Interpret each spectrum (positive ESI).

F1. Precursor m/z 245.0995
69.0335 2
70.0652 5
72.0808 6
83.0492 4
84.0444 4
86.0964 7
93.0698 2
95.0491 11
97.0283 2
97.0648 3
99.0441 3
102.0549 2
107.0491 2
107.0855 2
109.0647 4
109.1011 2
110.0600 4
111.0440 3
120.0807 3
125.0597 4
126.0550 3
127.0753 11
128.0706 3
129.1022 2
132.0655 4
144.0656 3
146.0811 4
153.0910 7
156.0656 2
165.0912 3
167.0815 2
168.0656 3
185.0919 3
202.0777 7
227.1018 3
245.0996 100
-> By mass alone: 168.0656 C8H10NO3+, 167.0815 C8H11N2O2+, 129.1022 C6H13N2O+, 128.0706 C6H10NO2+, 126.0550 C6H8NO2+, 120.0807 C8H10N+, 110.0600 C6H8NO+, 109.0647 C7H9O+, 107.0855 C8H11+, 107.0491 C7H7O+, 102.0549 C4H8NO2+, 95.0491 C6H7O+, 93.0698 C7H9+, 86.0964 C5H12N+, 84.0444 C4H6NO+, 83.0492 C5H7O+, 72.0808 C4H10N+, 70.0652 C4H8N+, 69.0335 C4H5O+. Often a marker: 120.0807 (phenylalanine immonium), 86.0964 (leucine or isoleucine immonium), 84.0444 (glutamate or glutamine fragment); isomers are possible. Candidate ion formulas, none certain: C7H13N6O4+ 0.15. RT 93 s.

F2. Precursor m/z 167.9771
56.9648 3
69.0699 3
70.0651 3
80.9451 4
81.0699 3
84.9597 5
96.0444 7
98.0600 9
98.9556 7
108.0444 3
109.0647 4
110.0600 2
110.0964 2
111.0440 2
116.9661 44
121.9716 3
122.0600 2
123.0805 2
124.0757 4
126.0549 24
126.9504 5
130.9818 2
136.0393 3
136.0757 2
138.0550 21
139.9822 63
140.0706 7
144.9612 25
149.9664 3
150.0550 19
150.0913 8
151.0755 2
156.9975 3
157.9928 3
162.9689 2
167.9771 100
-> Losses from the precursor: CO to 139.9822. RT 96 s.

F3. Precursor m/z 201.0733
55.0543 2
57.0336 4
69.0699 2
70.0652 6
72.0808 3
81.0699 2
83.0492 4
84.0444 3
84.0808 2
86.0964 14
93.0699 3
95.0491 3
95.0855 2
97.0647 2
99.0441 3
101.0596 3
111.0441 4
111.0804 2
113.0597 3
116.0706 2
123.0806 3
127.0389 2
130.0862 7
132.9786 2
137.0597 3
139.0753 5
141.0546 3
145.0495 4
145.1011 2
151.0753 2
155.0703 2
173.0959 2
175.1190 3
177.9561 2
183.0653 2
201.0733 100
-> By mass alone: 145.0495 C6H9O4+, 127.0389 C6H7O3+, 101.0596 C5H9O2+, 84.0444 C4H6NO+, 70.0652 C4H8N+, 69.0699 C5H9+, 57.0336 C3H5O+, 55.0543 C4H7+. Often a marker: 84.0444 (glutamate or glutamine fragment), 70.0652 (proline immonium); isomers are possible. RT 86 s.

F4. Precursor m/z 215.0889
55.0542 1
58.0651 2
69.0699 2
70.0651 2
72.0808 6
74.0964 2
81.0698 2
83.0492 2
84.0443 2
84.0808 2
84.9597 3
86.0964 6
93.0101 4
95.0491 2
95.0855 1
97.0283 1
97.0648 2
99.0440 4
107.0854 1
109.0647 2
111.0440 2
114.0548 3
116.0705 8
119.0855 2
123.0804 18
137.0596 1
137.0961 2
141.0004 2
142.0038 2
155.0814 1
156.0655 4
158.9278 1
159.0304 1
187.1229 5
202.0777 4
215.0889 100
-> By mass alone: 156.0655 C7H10NO3+, 155.0814 C7H11N2O2+, 84.0808 C5H10N+, 84.0443 C4H6NO+, 72.0808 C4H10N+, 70.0651 C4H8N+, 69.0699 C5H9+, 58.0651 C3H8N+, 55.0542 C4H7+. RT 94 s.

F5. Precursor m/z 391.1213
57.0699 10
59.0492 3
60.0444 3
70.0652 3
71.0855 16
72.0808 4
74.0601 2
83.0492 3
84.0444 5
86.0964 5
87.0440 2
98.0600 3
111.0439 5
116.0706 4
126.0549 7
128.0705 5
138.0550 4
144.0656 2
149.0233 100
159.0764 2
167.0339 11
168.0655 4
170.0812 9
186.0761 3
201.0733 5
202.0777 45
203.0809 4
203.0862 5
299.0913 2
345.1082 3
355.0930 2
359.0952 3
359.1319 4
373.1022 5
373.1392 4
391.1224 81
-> By mass alone: 170.0812 C8H12NO3+, 126.0549 C6H8NO2+, 86.0964 C5H12N+, 71.0855 C5H11+, 57.0699 C4H9+. RT 106 s.

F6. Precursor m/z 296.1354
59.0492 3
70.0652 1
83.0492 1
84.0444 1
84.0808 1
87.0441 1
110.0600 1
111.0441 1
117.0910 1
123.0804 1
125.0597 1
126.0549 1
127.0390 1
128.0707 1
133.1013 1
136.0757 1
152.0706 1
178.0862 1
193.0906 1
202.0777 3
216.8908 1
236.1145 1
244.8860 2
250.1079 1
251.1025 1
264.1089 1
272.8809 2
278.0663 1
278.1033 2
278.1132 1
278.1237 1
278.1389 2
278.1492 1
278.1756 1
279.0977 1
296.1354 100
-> Losses from the precursor: H2O to 278.1237, CH4O to 264.1089, C2H4O2 to 236.1145. By mass alone: 152.0706 C8H10NO2+, 136.0757 C8H10NO+, 133.1013 C10H13+, 128.0707 C6H10NO2+, 126.0549 C6H8NO2+, 125.0597 C7H9O2+, 117.0910 C6H13O2+, 111.0441 C6H7O2+, 110.0600 C6H8NO+, 87.0441 C4H7O2+, 84.0808 C5H10N+, 84.0444 C4H6NO+, 83.0492 C5H7O+, 70.0652 C4H8N+, 59.0492 C3H7O+. Often a marker: 136.0757 (tyrosine immonium), 84.0808 (lysine or pipecolate immonium), 84.0444 (glutamate or glutamine fragment); isomers are possible. RT 93 s.

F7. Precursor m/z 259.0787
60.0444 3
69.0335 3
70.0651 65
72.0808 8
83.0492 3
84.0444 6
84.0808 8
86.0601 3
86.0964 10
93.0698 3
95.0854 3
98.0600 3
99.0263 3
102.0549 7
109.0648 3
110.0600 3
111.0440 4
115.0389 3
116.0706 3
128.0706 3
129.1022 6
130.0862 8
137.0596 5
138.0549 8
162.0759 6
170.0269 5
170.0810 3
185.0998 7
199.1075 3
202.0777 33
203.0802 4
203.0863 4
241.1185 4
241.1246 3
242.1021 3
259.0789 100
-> By mass alone: 138.0549 C7H8NO2+, 115.0389 C5H7O3+, 110.0600 C6H8NO+, 102.0549 C4H8NO2+, 98.0600 C5H8NO+, 95.0854 C7H11+, 84.0808 C5H10N+, 84.0444 C4H6NO+, 72.0808 C4H10N+, 70.0651 C4H8N+, 60.0444 C2H6NO+. Often a marker: 70.0651 (proline immonium); isomers are possible. RT 108 s.

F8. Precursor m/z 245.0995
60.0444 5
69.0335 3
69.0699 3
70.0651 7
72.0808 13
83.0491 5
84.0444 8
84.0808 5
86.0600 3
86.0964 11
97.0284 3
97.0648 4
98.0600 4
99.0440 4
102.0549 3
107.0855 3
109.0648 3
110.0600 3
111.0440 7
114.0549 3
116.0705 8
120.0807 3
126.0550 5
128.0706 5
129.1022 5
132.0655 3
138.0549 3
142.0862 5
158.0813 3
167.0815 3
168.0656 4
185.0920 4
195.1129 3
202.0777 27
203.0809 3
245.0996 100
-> By mass alone: 168.0656 C8H10NO3+, 167.0815 C8H11N2O2+, 142.0862 C7H12NO2+, 138.0549 C7H8NO2+, 129.1022 C6H13N2O+, 128.0706 C6H10NO2+, 126.0550 C6H8NO2+, 120.0807 C8H10N+, 116.0705 C5H10NO2+, 114.0549 C5H8NO2+, 110.0600 C6H8NO+, 109.0648 C7H9O+, 107.0855 C8H11+, 102.0549 C4H8NO2+, 98.0600 C5H8NO+, 86.0964 C5H12N+, 86.0600 C4H8NO+, 84.0808 C5H10N+, 84.0444 C4H6NO+, 83.0491 C5H7O+, 72.0808 C4H10N+, 70.0651 C4H8N+, 69.0699 C5H9+, 69.0335 C4H5O+, 60.0444 C2H6NO+. Often a marker: 86.0964 (leucine or isoleucine immonium), 84.0808 (lysine or pipecolate immonium), 84.0444 (glutamate or glutamine fragment); isomers are possible. RT 73 s.

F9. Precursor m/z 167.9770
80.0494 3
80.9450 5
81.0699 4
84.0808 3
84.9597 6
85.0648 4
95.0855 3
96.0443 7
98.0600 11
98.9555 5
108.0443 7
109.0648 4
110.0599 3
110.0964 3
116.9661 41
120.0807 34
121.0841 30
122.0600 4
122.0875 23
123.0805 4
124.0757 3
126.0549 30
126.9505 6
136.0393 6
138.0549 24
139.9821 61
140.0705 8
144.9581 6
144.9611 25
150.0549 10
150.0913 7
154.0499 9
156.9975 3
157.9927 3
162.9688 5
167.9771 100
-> Losses from the precursor: CO to 139.9821. RT 104 s.

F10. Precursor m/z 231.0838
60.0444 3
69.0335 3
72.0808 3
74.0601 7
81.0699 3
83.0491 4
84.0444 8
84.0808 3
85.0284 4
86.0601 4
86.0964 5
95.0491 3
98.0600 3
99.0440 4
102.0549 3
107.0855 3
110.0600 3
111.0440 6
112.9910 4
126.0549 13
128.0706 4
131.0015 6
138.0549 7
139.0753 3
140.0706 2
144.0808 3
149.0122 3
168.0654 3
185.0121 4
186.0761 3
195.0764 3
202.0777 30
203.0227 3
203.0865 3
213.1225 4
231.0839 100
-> By mass alone: 140.0706 C7H10NO2+, 138.0549 C7H8NO2+, 128.0706 C6H10NO2+, 126.0549 C6H8NO2+, 110.0600 C6H8NO+, 107.0855 C8H11+, 102.0549 C4H8NO2+, 98.0600 C5H8NO+, 95.0491 C6H7O+, 86.0601 C4H8NO+, 84.0808 C5H10N+, 84.0444 C4H6NO+, 81.0699 C6H9+, 74.0601 C3H8NO+, 72.0808 C4H10N+, 69.0335 C4H5O+, 60.0444 C2H6NO+. Often a marker: 84.0444 (glutamate or glutamine fragment); isomers are possible. RT 81 s.

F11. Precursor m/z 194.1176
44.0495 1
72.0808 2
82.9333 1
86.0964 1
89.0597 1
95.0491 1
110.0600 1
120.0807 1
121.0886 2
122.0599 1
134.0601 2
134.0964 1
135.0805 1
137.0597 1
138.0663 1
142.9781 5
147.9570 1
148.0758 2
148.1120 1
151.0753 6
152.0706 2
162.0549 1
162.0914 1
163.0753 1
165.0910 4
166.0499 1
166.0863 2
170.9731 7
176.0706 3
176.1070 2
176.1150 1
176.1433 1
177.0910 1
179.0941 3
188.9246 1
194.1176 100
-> C11H16NO2+; most likely C11H15NO2 as [M+H]+. No structure assigned. RT 91 s.
Annotated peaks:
194.1176 C11H16NO2+ (precursor)
179.0941 C10H13NO2+•
177.0910 C11H13O2+
176.1070 C11H14NO+
166.0863 C9H12NO2+
165.0910 C10H13O2+
163.0753 C10H11O2+
162.0914 C10H12NO+
152.0706 C8H10NO2+
151.0753 C9H11O2+
148.1120 C10H14N+
148.0758 C9H10NO+
137.0597 C8H9O2+
135.0805 C9H11O+
134.0964 C9H12N+
134.0601 C8H8NO+
122.0599 C7H8NO+
120.0807 C8H10N+
110.0600 C6H8NO+
95.0491 C6H7O+
86.0964 C5H12N+
72.0808 C4H10N+
44.0495 C2H6N+

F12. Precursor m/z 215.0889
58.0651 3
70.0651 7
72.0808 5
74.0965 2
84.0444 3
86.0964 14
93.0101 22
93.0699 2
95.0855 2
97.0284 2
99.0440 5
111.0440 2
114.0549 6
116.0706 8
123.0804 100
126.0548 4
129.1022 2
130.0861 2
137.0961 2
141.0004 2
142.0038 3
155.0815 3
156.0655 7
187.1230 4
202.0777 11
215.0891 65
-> By mass alone: 156.0655 C7H10NO3+, 72.0808 C4H10N+, 70.0651 C4H8N+. RT 100 s.

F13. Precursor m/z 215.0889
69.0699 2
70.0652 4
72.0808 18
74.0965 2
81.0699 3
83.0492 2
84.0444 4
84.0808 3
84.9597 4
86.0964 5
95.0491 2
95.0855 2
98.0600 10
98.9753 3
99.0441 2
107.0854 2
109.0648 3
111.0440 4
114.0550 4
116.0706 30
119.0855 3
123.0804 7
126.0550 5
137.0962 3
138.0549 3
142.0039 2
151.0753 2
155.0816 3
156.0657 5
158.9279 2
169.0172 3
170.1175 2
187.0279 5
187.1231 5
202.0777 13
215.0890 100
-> By mass alone: 156.0657 C7H10NO3+, 155.0816 C7H11N2O2+, 138.0549 C7H8NO2+, 98.0600 C5H8NO+, 84.0808 C5H10N+, 84.0444 C4H6NO+, 72.0808 C4H10N+, 70.0652 C4H8N+, 69.0699 C5H9+. RT 82 s.

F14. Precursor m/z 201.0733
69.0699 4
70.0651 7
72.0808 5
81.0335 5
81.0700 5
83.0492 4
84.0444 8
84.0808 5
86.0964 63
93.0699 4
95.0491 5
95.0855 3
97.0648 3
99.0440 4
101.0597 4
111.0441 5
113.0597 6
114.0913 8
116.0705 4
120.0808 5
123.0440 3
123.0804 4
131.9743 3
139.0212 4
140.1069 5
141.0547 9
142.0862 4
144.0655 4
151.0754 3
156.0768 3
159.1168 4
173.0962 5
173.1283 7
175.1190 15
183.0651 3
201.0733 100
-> By mass alone: 144.0655 C6H10NO3+, 101.0597 C5H9O2+, 84.0444 C4H6NO+, 70.0651 C4H8N+, 69.0699 C5H9+. RT 103 s.

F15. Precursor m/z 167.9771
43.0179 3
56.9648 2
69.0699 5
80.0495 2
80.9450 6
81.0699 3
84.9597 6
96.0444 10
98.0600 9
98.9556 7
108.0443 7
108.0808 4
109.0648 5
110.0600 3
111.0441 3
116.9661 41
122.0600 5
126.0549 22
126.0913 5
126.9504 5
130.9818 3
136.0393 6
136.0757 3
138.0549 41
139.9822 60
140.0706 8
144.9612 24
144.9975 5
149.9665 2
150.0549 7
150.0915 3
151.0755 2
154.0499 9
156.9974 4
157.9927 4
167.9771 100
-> Reads as inorganic or metal-containing ion. A better scan would help confirm this. RT 84 s.

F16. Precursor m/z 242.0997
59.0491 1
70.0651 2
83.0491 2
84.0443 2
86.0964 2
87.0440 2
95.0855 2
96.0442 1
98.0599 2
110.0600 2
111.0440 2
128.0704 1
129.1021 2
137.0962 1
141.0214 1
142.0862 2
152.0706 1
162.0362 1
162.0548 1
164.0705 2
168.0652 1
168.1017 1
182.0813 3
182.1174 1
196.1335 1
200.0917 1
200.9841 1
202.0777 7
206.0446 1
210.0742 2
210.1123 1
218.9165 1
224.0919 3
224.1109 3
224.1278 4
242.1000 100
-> C9H17NNaO5+; most likely C9H17NO5 as [M+Na]+. No structure assigned. Class: Organooxygen compounds. This ion alone may not settle the call. RT 78 s.
Annotated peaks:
242.1000 C9H17NNaO5+ (precursor)
210.0742 C8H13NNaO4+
200.0917 C9H14NO4+
182.0813 C9H12NO3+
168.1017 C9H14NO2+
168.0652 C8H10NO3+
164.0705 C9H10NO2+
152.0706 C8H10NO2+
142.0862 C7H12NO2+
128.0704 C6H10NO2+
111.0440 C6H7O2+
110.0600 C6H8NO+
98.0599 C5H8NO+
96.0442 C5H6NO+
95.0855 C7H11+
87.0440 C4H7O2+
86.0964 C5H12N+
84.0443 C4H6NO+
83.0491 C5H7O+
70.0651 C4H8N+
59.0491 C3H7O+

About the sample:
Acquired on: Orbitrap Exploris 120
Study design: Interlaboratory LC-MS comparison of marine dissolved organic matter and algal extracts. Samples include an algal extract, a marine DOM sample, and mixtures of the two at different ratios, measured in triplicate with blanks and QC.
Preparation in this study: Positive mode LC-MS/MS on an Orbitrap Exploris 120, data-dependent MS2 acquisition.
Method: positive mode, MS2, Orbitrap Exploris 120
Material: marine dissolved organic matter
Study: DOM Interlab LCMS Study - Lab 19
Accession: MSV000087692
